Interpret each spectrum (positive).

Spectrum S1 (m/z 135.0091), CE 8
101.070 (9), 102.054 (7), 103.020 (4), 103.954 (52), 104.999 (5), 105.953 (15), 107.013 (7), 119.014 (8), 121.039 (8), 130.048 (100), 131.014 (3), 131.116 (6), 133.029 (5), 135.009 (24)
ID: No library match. No formula scored well. Observed at 685 s.

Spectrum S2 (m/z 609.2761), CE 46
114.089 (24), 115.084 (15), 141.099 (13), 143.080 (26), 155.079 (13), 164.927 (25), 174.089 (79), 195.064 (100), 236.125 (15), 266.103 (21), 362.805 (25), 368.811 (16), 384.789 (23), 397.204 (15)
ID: Ion formula probably C33H41N2O9+. The call may need more than this one scan. Observed at 693 s.

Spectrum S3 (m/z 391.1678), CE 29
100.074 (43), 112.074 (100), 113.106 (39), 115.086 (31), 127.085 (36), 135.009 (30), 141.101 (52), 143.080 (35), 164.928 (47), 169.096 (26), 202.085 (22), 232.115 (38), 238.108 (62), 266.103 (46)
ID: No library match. No formula scored well. Low-mass fragments fit 143.080 C6H11N2O2+, 115.086 C5H11N2O+, 113.106 C6H13N2+. Observed at 696 s.

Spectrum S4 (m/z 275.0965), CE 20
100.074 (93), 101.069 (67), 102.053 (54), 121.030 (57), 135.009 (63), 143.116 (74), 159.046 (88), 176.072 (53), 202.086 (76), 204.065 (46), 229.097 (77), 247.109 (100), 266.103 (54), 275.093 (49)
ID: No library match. No formula scored well. Low-mass fragments fit 101.069 C4H9N2O+. Observed at 701 s.

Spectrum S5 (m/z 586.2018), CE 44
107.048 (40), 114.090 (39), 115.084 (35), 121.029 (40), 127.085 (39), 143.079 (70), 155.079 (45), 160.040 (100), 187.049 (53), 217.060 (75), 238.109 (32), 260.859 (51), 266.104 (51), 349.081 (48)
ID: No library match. No formula scored well. Observed at 701 s.

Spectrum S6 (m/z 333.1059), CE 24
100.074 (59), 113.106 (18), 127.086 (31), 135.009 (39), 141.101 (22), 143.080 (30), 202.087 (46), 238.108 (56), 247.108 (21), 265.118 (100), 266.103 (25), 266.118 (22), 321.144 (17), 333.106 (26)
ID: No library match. No formula scored well. Low-mass fragments fit 143.080 C6H11N2O2+, 141.101 C7H13N2O+, 127.086 C6H11N2O+, 113.106 C6H13N2+. Observed at 703 s.

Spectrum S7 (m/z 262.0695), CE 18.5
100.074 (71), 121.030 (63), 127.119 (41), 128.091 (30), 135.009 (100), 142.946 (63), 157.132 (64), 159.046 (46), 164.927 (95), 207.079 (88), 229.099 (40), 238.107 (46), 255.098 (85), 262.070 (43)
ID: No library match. No formula scored well. Observed at 721 s.

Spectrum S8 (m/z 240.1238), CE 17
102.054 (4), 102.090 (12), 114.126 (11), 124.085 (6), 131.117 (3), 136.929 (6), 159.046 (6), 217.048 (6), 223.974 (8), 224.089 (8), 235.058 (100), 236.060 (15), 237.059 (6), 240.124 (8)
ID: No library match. No formula scored well. Low-mass fragments fit 124.085 C6H10N3+, 114.126 C7H16N+. Observed at 721 s.

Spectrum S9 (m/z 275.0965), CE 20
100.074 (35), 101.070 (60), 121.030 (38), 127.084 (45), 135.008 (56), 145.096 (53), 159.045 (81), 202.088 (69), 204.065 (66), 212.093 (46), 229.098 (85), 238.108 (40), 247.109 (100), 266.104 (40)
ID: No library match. No formula scored well. Low-mass fragments fit 145.096 C6H13N2O2+, 101.070 C4H9N2O+. Observed at 728 s.

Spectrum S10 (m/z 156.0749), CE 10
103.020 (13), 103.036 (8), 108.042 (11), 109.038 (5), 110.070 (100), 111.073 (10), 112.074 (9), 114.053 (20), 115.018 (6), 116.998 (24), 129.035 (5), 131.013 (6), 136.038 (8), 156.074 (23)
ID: Likely histidine, NC(Cc1c[nH]cn1)C(=O)O (C6H9N3O2, [M+H]+). Class: Carboxylic acids and derivatives. Observed at 729 s.
Structure candidates for C6H9N3O2 [M+H]+, most likely first: histidine, NC(Cc1c[nH]cn1)C(=O)O, p=88% | none of these, p=12%
Annotated peaks: m/z 156.074 C6H10N3O2+ precursor | m/z 114.053 C5H8NO2+ (CH2N2 lost) | m/z 110.070 C5H8N3+ histidine immonium | m/z 109.038 C5H5N2O+ (CH5NO lost)

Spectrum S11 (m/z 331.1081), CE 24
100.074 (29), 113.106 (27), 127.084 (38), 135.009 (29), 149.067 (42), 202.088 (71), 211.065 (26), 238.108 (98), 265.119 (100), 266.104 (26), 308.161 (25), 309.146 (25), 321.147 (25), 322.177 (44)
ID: Ion formula C11H20N2NaO8+; adduct and structure open. Another ion of the same compound would help confirm this. Much of the strong signal is not assigned to this ion. Observed at 753 s.

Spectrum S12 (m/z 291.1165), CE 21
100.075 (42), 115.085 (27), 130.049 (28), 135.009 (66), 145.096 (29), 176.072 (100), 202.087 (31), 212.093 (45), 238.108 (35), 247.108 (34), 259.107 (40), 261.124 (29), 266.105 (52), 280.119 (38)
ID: Ion formula C11H19N2O7+; adduct and structure open. Another ion of the same compound would help confirm this. Observed at 760 s.

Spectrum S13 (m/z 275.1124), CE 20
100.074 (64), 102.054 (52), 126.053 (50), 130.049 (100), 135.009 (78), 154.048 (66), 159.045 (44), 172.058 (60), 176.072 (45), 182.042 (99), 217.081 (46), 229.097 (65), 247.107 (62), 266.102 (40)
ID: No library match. No formula scored well. Low-mass fragments fit 102.054 C4H8NO2+. Observed at 762 s.

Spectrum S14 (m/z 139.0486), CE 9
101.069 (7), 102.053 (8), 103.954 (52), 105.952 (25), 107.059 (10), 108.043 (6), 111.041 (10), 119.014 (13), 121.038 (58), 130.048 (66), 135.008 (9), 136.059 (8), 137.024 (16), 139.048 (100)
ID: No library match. No formula scored well. Mass differences fit H2O to 121.038. Low-mass fragments fit 107.059 C6H7N2+. Observed at 763 s.

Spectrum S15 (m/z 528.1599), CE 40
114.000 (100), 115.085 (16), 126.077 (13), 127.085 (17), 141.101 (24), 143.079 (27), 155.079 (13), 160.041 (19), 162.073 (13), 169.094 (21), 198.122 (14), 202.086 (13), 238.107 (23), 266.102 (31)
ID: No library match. No formula scored well. Low-mass fragments fit 143.079 C6H11N2O2+, 115.085 C5H11N2O+. Observed at 771 s.

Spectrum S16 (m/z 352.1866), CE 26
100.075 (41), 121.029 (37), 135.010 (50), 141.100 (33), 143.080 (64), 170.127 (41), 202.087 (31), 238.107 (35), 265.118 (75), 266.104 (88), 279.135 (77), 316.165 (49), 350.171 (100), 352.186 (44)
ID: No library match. Formula candidates: C14H30N3O5S+ (score 0.16, explains 85%). Mass differences fit 2 H2O to 316.165. Low-mass fragments fit 170.127 C8H16N3O+, 143.080 C6H11N2O2+. Observed at 772 s.

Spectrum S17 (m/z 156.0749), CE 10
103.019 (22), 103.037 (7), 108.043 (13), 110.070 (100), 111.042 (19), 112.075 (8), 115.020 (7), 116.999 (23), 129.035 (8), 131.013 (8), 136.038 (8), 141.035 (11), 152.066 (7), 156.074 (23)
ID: Likely histidine, NC(Cc1c[nH]cn1)C(=O)O (C6H9N3O2, [M+H]+). Class: Carboxylic acids and derivatives. Observed at 773 s.
Structure candidates for C6H9N3O2 [M+H]+, most likely first: histidine, NC(Cc1c[nH]cn1)C(=O)O, p=88% | none of these, p=12%
Annotated peaks: m/z 156.074 C6H10N3O2+ precursor | m/z 110.070 C5H8N3+ histidine immonium

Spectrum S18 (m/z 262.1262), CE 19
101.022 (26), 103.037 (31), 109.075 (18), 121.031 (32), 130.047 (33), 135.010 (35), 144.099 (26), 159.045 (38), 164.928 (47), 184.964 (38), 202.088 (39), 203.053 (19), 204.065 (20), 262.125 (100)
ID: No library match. No formula scored well. Mass differences fit C3H9N to 203.053. Low-mass fragments fit 109.075 C6H9N2+, 103.037 C4H7O3+, 101.022 C4H5O3+. Observed at 780 s.

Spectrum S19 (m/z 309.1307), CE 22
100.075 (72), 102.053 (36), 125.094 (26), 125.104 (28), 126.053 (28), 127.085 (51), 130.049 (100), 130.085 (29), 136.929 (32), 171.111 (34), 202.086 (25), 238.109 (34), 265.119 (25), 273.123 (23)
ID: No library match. No formula scored well. Low-mass fragments fit 130.049 C5H8NO3+, 102.053 C4H8NO2+. Observed at 782 s.

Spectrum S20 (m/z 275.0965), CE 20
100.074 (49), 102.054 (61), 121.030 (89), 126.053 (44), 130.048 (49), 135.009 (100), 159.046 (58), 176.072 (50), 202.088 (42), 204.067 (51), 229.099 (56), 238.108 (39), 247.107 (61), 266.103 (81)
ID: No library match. No formula scored well. Low-mass fragments fit 130.048 C5H8NO3+, 102.054 C4H8NO2+. Observed at 786 s.

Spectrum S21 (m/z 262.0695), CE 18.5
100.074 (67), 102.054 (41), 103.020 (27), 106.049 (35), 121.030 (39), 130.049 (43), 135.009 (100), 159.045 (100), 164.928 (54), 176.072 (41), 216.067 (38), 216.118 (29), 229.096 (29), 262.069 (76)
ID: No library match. Formula candidates: C8H17NNaO5S+ (score 0.11, explains 73%). Low-mass fragments fit 130.049 C5H8NO3+, 106.049 C3H8NO3+, 102.054 C4H8NO2+. Observed at 791 s.

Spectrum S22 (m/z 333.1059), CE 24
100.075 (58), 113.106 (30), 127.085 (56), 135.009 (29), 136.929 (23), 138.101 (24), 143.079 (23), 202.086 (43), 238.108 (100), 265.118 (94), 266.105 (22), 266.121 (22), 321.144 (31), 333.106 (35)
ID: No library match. No formula scored well. Low-mass fragments fit 143.079 C6H11N2O2+, 138.101 C7H12N3+, 113.106 C6H13N2+. Observed at 807 s.

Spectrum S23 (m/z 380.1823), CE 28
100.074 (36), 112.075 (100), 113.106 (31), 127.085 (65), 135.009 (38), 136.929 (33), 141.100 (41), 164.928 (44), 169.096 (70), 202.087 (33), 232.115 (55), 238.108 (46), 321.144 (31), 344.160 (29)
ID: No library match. Formula candidates: C15H30N3O6S+ (score 0.40, explains 82%). Mass differences fit 2 H2O to 344.160. Low-mass fragments fit 113.106 C6H13N2+. Observed at 808 s.

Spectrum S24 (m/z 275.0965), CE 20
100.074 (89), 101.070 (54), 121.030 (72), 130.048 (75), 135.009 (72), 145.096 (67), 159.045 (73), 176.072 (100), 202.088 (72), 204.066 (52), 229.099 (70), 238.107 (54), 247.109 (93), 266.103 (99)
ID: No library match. No formula scored well. Low-mass fragments fit 130.048 C5H8NO3+, 101.070 C4H9N2O+. Observed at 839 s.

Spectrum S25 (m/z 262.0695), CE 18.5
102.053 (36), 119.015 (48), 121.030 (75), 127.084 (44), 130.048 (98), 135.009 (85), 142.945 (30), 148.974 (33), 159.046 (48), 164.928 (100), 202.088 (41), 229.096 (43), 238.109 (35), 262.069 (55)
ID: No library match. No formula scored well. Low-mass fragments fit 130.048 C5H8NO3+. Observed at 854 s.

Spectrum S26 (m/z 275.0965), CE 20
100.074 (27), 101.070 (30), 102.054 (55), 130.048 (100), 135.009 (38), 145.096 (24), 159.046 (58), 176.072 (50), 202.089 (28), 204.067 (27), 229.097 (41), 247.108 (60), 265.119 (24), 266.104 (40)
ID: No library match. No formula scored well. Low-mass fragments fit 145.096 C6H13N2O2+, 130.048 C5H8NO3+, 102.054 C4H8NO2+, 101.070 C4H9N2O+. Observed at 859 s.

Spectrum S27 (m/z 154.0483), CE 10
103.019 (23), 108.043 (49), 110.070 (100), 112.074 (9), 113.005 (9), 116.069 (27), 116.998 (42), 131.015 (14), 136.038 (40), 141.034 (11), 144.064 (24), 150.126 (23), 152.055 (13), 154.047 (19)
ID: Ion formula probably C7H8NO3+. The call may need more than this one scan. Much of the strong signal is not assigned to this ion. Observed at 862 s.

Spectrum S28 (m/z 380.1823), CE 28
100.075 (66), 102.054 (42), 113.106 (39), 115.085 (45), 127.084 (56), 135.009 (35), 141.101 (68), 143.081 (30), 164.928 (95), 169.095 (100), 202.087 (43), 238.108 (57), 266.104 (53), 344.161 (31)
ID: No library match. No formula scored well. Mass differences fit 2 H2O to 344.161. Low-mass fragments fit 115.085 C5H11N2O+, 113.106 C6H13N2+, 102.054 C4H8NO2+. Observed at 879 s.

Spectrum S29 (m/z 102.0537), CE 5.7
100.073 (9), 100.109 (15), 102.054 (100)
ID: Ion formula C4H8NO2+; adduct and structure open. May be an in-source fragment. Observed at 902 s.

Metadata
Organism: Homo sapiens
Mass spectrometer: Agilent 6550 QTOF
Run details: clinical group: unexplained infertility; material: follicular fluid; method: HILIC positive mode; sample source: Follicular fluid; fertility status: UI
Study: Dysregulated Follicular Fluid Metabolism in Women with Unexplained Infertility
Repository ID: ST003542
